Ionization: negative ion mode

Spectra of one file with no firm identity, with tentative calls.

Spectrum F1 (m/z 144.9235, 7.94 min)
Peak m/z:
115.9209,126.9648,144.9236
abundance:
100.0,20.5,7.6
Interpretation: Reads as inorganic or metal-containing ion.

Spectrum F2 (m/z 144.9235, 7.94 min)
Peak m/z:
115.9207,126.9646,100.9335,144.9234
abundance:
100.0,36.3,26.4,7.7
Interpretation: Reads as inorganic or metal-containing ion.

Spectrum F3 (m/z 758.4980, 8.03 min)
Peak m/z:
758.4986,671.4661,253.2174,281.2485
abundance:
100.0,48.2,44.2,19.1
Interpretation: C40H73NO10P-; most likely C40H74NO10P as [M-H]-. No structure assigned. Likely class: Glycerophospholipids.

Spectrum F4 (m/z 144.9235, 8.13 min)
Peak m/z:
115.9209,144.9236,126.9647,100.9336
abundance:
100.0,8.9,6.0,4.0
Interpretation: Reads as inorganic or metal-containing ion.

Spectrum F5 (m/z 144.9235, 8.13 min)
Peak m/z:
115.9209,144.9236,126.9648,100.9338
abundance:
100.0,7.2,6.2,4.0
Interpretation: Reads as inorganic or metal-containing ion. A better scan would help confirm this.

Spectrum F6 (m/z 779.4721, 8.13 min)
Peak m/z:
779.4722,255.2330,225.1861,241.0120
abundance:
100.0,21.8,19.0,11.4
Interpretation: C39H72O13P-; most likely C39H73O13P as [M-H]-. No structure assigned.

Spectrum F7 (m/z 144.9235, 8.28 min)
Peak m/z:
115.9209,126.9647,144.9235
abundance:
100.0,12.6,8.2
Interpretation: Reads as inorganic or metal-containing ion.

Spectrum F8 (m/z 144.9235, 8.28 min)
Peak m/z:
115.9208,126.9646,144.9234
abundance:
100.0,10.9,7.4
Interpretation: Reads as inorganic or metal-containing ion.

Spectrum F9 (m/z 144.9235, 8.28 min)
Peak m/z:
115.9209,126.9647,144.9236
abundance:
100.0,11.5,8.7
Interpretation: Reads as inorganic or metal-containing ion.

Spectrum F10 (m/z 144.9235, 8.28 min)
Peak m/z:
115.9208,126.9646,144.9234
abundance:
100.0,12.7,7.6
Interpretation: Reads as inorganic or metal-containing ion.

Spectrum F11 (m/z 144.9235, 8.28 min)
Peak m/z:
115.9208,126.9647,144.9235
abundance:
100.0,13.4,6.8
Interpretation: Reads as inorganic or metal-containing ion.

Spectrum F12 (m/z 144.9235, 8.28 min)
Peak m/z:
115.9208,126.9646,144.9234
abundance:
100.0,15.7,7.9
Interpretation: Reads as inorganic or metal-containing ion.

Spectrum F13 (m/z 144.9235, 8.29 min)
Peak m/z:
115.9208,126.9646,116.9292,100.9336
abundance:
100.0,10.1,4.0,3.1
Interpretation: Reads as inorganic or metal-containing ion.

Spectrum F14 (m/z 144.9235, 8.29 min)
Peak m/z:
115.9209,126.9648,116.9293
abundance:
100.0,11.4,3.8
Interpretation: Reads as inorganic or metal-containing ion.

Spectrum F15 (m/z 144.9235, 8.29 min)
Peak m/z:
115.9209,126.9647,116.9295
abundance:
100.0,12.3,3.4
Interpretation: Reads as inorganic or metal-containing ion.

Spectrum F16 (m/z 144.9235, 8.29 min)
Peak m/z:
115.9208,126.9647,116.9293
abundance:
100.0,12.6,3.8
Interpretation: Reads as inorganic or metal-containing ion.

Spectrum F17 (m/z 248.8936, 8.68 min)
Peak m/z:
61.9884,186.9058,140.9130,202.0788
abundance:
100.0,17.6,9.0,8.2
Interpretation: Reads as inorganic or metal-containing ion.

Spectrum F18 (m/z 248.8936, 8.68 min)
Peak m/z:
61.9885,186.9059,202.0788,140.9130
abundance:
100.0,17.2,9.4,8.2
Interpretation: Reads as inorganic or metal-containing ion.

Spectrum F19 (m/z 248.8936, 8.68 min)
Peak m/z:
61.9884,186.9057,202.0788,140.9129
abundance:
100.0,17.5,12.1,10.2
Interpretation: Reads as inorganic or metal-containing ion.

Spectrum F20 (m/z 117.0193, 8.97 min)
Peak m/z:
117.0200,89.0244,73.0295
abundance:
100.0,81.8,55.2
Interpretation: Mass differences fit CO to 89.0244, CO2 to 73.0295. C4H5O4-; most likely C4H6O4 as [M-H]-. No structure assigned. A better scan would help confirm this.

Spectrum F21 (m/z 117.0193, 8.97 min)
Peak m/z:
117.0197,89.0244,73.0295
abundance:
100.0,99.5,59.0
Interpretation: Mass differences fit CO to 89.0244, CO2 to 73.0295. C4H5O4-; most likely C4H6O4 as [M-H]-. No structure assigned. A better scan would help confirm this.

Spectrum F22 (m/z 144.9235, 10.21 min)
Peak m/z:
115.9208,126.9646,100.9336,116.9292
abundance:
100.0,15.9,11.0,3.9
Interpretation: Reads as inorganic or metal-containing ion.

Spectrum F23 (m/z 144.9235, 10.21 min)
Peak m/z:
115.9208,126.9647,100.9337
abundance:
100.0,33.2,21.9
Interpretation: Reads as inorganic or metal-containing ion.

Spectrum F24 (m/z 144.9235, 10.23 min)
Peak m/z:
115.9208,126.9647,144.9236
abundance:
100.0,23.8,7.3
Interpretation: Reads as inorganic or metal-containing ion.

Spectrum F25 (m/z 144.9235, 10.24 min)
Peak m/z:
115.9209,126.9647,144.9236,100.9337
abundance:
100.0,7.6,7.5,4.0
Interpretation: Reads as inorganic or metal-containing ion.

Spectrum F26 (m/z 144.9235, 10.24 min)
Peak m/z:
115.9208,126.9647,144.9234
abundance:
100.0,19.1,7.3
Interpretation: Reads as inorganic or metal-containing ion.

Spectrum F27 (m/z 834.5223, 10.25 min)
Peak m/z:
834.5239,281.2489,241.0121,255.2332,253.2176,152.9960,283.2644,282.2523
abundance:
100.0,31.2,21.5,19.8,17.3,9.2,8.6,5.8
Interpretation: [M-H]- of PI 34:2, C43H79O13P. The selected precursor is its M+1 isotope peak.

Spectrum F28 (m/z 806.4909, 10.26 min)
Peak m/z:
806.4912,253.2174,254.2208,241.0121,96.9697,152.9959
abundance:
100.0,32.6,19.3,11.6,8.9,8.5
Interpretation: [M-H]- of PI 32:2, C41H75O13P. The selected precursor is its M+1 isotope peak.

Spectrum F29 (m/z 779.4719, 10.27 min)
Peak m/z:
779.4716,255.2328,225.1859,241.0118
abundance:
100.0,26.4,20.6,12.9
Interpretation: C39H72O13P-; most likely C39H73O13P as [M-H]-. No structure assigned. Likely class: Glycerophospholipids.

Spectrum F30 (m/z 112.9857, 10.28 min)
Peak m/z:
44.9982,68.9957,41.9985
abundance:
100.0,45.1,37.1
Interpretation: Mass differences fit CO2 to 68.9957. Tentative composition C2F3O2-. A better scan would help confirm this. Much of the strong signal is not assigned to this ion.

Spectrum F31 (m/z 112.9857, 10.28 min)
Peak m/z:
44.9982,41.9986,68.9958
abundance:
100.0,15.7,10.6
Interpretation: Mass differences fit CO2 to 68.9958. Tentative composition C2F3O2-. Much of the strong signal is not assigned to this ion.

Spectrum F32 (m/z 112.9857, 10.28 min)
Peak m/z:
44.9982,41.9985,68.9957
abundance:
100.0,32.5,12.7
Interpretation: Mass differences fit CO2 to 68.9957. Tentative composition C2F3O2-. Much of the strong signal is not assigned to this ion.

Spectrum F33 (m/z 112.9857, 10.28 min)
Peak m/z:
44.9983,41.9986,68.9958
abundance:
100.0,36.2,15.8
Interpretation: Mass differences fit CO2 to 68.9958. Tentative composition C2F3O2-. Much of the strong signal is not assigned to this ion.

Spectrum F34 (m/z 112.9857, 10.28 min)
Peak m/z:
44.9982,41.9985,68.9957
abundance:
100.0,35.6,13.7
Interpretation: Mass differences fit CO2 to 68.9957. Tentative composition C2F3O2-. Much of the strong signal is not assigned to this ion.
